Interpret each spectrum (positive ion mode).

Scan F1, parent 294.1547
[87.044, 100] (C4H7O2+); [105.055, 31] (C4H9O3+); [155.070, 31] (C8H11O3+); [173.081, 28] (C8H13O4+); [191.091, 20] (C8H15O5+); [259.117, 5] (C12H19O6+ (H2O + NH3 lost)); [276.123, 3]
Assignment: [M+NH4]+ of C12H20O7; best candidate, uncertain: 3R-[3R-(3R-Hydroxybutyryloxy)-butyryloxy)buteric acid, CC(O)CC(=O)OC(C)CC(=O)OC(C)CC(=O)O. Class: Carboxylic acids and derivatives. Confidence 0.70. RT = 5.0 min.
Possible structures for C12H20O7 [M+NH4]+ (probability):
  0.70 3R-[3R-(3R-Hydroxybutyryloxy)-butyryloxy)buteric acid, CC(O)CC(=O)OC(C)CC(=O)OC(C)CC(=O)O
  0.30 other

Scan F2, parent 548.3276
[83.049, 2]; [87.044, 12] (C4H7O2+); [89.060, 70] (C4H9O2+ (piece *CCOCCO)); [95.049, 2]; [99.044, 3]; [103.039, 3]; [103.075, 3]; [107.086, 2]; [109.065, 2]; [113.060, 2]; [117.055, 100] (C5H9O3+); [131.070, 3]; [133.086, 45] (C6H13O3+ (piece *CCOCCOCCO)); [137.060, 2]; [161.081, 10] (C7H13O4+); [177.112, 11] (C8H17O4+ (piece *CCOCCOCCOCCO))
Assignment: [M+NH4]+ of C23H46O13, probably COC(=O)COCCOCCOCCOCCOCCOCCOCCOCCOCCOCCO. Class: Carboxylic acids and derivatives. Confidence 0.72. RT = 5.0 min.
Possible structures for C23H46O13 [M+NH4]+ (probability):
  0.72 COC(=O)COCCOCCOCCOCCOCCOCCOCCOCCOCCOCCO
  0.04 O=C(O)CCOCCOCCOCCOCCOCCOCCOCCOCCOCCOCCO
  0.24 other

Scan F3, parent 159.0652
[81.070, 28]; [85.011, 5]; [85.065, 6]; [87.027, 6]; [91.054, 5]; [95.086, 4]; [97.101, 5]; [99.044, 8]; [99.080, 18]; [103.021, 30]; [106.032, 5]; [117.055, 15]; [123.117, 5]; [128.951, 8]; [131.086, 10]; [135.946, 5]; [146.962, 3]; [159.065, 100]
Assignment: Likely formula C7H10O4 ([M+H]+, ion C7H11O4+). RT = 5.1 min

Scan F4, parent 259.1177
[81.070, 9] (C6H9+); [83.049, 9] (C5H7O+); [87.044, 100] (C4H7O2+); [95.086, 9] (C7H11+); [101.060, 12] (C5H9O2+); [107.086, 9] (C8H11+); [111.044, 31] (C6H7O2+); [111.081, 13] (C7H11O+); [129.055, 15] (C6H9O3+); [134.938, 10]; [149.096, 17] (C10H13O+); [155.070, 61] (C8H11O3+); [163.075, 9] (C10H11O2+ (C2H8O4 lost)); [173.081, 10] (C8H13O4+ (C4H6O2 lost)); [177.091, 12] (C11H13O2+ (CH6O4 lost)); [189.851, 15]; [241.870, 59]; [242.081, 13]
Assignment: Likely formula C12H18O6 ([M+H]+, ion C12H19O6+). Confidence 0.86. RT = 5.1 min

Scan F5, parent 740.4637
[87.044, 21] (C4H7O2+); [89.060, 100] (C4H9O2+ (piece *CCOCCO)); [117.091, 2]; [131.070, 5] (C6H11O3+); [133.086, 60] (C6H13O3+ (piece *CCOCCOCCO)); [175.097, 3]; [177.112, 12] (C8H17O4+ (piece *CCOCCOCCOCCO))
Assignment: [M+NH4]+ of C32H66O17, probably HO-PEG16-OH, OCCOCCOCCOCCOCCOCCOCCOCCOCCOCCOCCOCCOCCOCCOCCOCCO. Class: Organooxygen compounds. Confidence 0.84. RT = 5.0 min.
Possible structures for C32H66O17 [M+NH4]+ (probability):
  0.84 HO-PEG16-OH, OCCOCCOCCOCCOCCOCCOCCOCCOCCOCCOCCOCCOCCOCCOCCOCCO
  0.16 other

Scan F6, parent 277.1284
[81.070, 4] (C6H9+); [87.044, 100] (C4H7O2+); [95.086, 5] (C7H11+); [105.055, 21] (C4H9O3+); [111.044, 5] (C6H7O2+); [121.101, 4] (C9H13+); [131.086, 4]; [138.091, 4]; [145.101, 4]; [155.070, 10] (C8H11O3+); [171.117, 4]; [173.081, 6] (C8H13O4+); [177.091, 5] (C11H13O2+); [187.148, 4]; [205.086, 4]; [230.979, 7]; [231.137, 4]; [259.136, 5]
Assignment: [M+H]+ of C12H20O7; a weak lead is 3R-[3R-(3R-Hydroxybutyryloxy)-butyryloxy)buteric acid, CC(O)CC(=O)OC(C)CC(=O)OC(C)CC(=O)O or something close to it. Confidence 0.50. RT = 5.1 min.
Possible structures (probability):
  0.43 3R-[3R-(3R-Hydroxybutyryloxy)-butyryloxy)buteric acid, CC(O)CC(=O)OC(C)CC(=O)OC(C)CC(=O)O as [M+H]+
  0.04 CC(O)CC(=O)OCC(O)C(O)COC(=O)CC(C)O as [M+H-H2O]+
  0.53 other

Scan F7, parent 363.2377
[81.070, 18] (C6H9+); [93.070, 11] (C7H9+); [95.049, 17] (C6H7O+); [95.086, 10] (C7H11+); [99.080, 11] (C6H11O+); [107.086, 10] (C8H11+); [109.065, 41] (C7H9O+); [119.086, 10] (C9H11+); [121.065, 10] (C8H9O+); [121.101, 11] (C9H13+); [123.080, 34] (C8H11O+); [127.075, 13] (C7H11O2+); [131.085, 10] (C10H11+); [145.101, 10] (C11H13+); [149.096, 13] (C10H13O+); [237.147, 16]; [273.185, 24] (C18H25O2+ (H10O5 lost)); [291.196, 100] (C18H27O3+ (H8O4 lost))
Assignment: Likely formula C18H34O7 ([M+H]+, ion C18H35O7+). Confidence 0.82. RT = 5.1 min

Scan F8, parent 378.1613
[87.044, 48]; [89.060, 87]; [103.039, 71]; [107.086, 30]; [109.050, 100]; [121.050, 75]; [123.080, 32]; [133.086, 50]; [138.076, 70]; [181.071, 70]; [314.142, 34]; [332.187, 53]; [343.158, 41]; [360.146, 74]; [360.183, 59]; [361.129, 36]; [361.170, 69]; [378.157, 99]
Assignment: Formula candidates: C12H28NO12+, score 0.18. Fragments with one fitting formula: 133.086 C6H13O3+, 123.080 C8H11O+, 121.050 C4H9O4+, 109.050 C3H9O4+, 107.086 C8H11+, 103.039 C4H7O3+, 89.060 C4H9O2+, 87.044 C4H7O2+. RT = 5.1 min

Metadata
Source given for the study: environmental samples
MS platform: Q Exactive
Study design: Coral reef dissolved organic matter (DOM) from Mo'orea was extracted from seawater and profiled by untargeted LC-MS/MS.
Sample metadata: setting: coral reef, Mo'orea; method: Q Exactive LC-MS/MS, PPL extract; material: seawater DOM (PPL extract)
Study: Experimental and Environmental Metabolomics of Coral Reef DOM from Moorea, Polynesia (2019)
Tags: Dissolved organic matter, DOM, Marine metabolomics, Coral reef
